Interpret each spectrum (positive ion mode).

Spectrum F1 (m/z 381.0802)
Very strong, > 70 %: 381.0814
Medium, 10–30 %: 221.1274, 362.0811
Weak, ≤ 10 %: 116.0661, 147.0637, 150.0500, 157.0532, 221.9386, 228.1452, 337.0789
Ion formula probably C12H22KO11+. Another ion of the same compound would help confirm this. tR 0.3 min.

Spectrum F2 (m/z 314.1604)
Very strong, > 70 %: 314.1596 [precursor]
Strong, 30–70 %: 121.0628 [C8H9O+], 144.1015 [C7H14NO2+]
Medium, 10–30 %: 122.0667, 145.1034
Weak, ≤ 10 %: 105.0708 [C8H9+], 117.0509, 152.1028, 271.1191 [C13H19O6+ loss of C2H5N], 284.9914
C15H24NO6+; most likely C15H23NO6 as [M+H]+. No structure assigned. A better scan would help confirm this. tR 0.3 min.
Chance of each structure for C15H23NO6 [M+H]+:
  CNCCc1ccc(OC2OC(CO)C(O)C(O)C2O)cc1 (in silico), p=0.17
  something else, p=0.83

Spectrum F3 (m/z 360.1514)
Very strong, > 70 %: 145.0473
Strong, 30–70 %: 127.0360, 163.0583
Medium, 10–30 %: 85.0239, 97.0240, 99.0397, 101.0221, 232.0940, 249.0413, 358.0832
Composition C12H26NO11+; not identified further. Some main peaks are unassigned, so the spectrum may be mixed. tR 0.3 min.

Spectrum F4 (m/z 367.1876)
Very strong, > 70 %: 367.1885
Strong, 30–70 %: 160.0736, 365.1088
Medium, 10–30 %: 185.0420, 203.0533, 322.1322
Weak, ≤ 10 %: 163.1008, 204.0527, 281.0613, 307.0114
Composition C18H27N2O6+; not identified further. A better scan would help confirm this. tR 0.3 min.

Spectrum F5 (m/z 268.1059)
Very strong, > 70 %: 136.0594 [C4H10NO4+]
Strong, 30–70 %: 268.1024 [precursor]
Medium, 10–30 %: 137.0611
Weak, ≤ 10 %: 89.0537, 140.9829, 163.9754, 180.0428, 231.0819, 232.9843, 247.9996
C10H14N5O4+; most likely C10H13N5O4 as [M+H]+. No structure assigned. A better scan would help confirm this. tR 0.3 min.
Chance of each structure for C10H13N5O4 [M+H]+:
  Adenosine, Nc1ncnc2c1ncn2C1OC(CO)C(O)C1O, p=0.19
  something else, p=0.81

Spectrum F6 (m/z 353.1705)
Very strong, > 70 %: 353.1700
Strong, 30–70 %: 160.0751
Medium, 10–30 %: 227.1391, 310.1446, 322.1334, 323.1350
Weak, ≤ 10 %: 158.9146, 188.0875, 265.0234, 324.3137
Ion formula probably C17H25N2O6+. A better scan would help confirm this. tR 0.6 min.

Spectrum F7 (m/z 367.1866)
Very strong, > 70 %: 367.1871 [precursor]
Medium, 10–30 %: 160.0705, 322.1281 [C16H20NO6+ loss of C2H7N], 322.1495
Weak, ≤ 10 %: 134.0568, 228.0420, 235.0486, 244.1041, 322.1082, 351.1678
C18H27N2O6+; most likely C18H26N2O6 as [M+H]+. No structure assigned. A better scan would help confirm this. tR 0.7 min.
Chance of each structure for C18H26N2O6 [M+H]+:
  CN(C)CCc1c[nH]c2ccc(OC3OC(CO)C(O)C(O)C3O)cc12, p=0.48
  CN(C)CCc1c[nH]c2cc(OC3OC(CO)C(O)C(O)C3O)ccc12, p=0.17
  something else, p=0.35

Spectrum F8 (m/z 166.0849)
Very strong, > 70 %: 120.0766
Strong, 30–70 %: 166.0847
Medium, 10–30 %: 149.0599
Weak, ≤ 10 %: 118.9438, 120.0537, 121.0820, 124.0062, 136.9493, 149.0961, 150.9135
Ion formula probably C9H12NO2+. A better scan would help confirm this. tR 0.8 min.

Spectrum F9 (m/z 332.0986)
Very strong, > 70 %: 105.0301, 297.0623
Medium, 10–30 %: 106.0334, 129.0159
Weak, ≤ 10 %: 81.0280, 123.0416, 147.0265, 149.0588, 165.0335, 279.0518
Composition C13H18NO9+; not identified further. A better scan would help confirm this. Some main peaks are unassigned, so the spectrum may be mixed. tR 1.1 min.

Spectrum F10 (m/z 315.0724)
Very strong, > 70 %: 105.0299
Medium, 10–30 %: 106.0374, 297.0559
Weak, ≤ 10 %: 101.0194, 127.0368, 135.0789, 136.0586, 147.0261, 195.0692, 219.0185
Ion formula probably C13H15O9+. Another ion of the same compound would help confirm this. Some main peaks are unassigned, so the spectrum may be mixed. tR 1.2 min.

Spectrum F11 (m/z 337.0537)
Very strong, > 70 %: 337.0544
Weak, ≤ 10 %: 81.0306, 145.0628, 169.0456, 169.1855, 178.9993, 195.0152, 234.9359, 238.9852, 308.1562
Composition C13H14NaO9+; not identified further. Another ion of the same compound would help confirm this. tR 1.2 min.

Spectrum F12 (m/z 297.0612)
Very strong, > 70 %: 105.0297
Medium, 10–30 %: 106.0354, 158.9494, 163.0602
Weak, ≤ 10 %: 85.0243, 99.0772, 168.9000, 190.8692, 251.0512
Ion formula probably C13H13O8+. A better scan would help confirm this. Some main peaks are unassigned, so the spectrum may be mixed. tR 1.2 min.

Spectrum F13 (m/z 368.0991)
Very strong, > 70 %: 206.0449 [C10H8NO4+]
Strong, 30–70 %: 178.0511
Medium, 10–30 %: 136.0765 [C8H10NO+], 153.1219, 206.0190, 208.1140, 234.0718, 309.7323, 315.8878, 368.1005 [precursor]
C16H18NO9+; most likely C16H17NO9 as [M+H]+. No structure assigned. A better scan would help confirm this. tR 1.2 min.
Chance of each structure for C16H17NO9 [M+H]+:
  Xanthurenate-8-O-glucoside, O=C(O)c1cc(O)c2cccc(OC3OC(CO)C(O)C(O)C3O)c2n1, p=0.17
  O=C(O)c1cc(OC2OC(CO)C(O)C(O)C2O)c2cccc(O)c2n1, p=0.03
  something else, p=0.80

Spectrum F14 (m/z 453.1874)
Very strong, > 70 %: 453.1886 [precursor]
Medium, 10–30 %: 160.0742 [C10H10NO+], 202.0849 [C12H12NO2+]
Weak, ≤ 10 %: 183.0315, 188.0748, 205.0973 [C11H13N2O2+], 205.1468, 327.0047, 331.1562, 408.1541
C21H29N2O9+; most likely C21H28N2O9 as [M+H]+. No structure assigned. A better scan would help confirm this. tR 1.3 min.
Chance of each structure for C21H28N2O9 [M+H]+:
  CN(C)CCc1c[nH]c2ccc(OC3OC(COC(=O)CC(=O)O)C(O)C(O)C3O)cc12 (in silico), p=0.10
  CN(C)CCc1c[nH]c2cccc(OC3OC(COC(=O)CC(=O)O)C(O)C(O)C3O)c12 (in silico), p=0.05
  something else, p=0.85

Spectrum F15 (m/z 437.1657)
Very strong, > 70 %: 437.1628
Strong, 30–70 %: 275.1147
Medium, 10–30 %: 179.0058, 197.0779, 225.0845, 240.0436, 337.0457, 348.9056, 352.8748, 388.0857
Ion formula probably C16H30NaO12+. Another ion of the same compound would help confirm this. tR 1.3 min.

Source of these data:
Source: Citrus sinensis
Instrument: maXis 4G
Material: leaf
Extract: ethanol (100%)
Study: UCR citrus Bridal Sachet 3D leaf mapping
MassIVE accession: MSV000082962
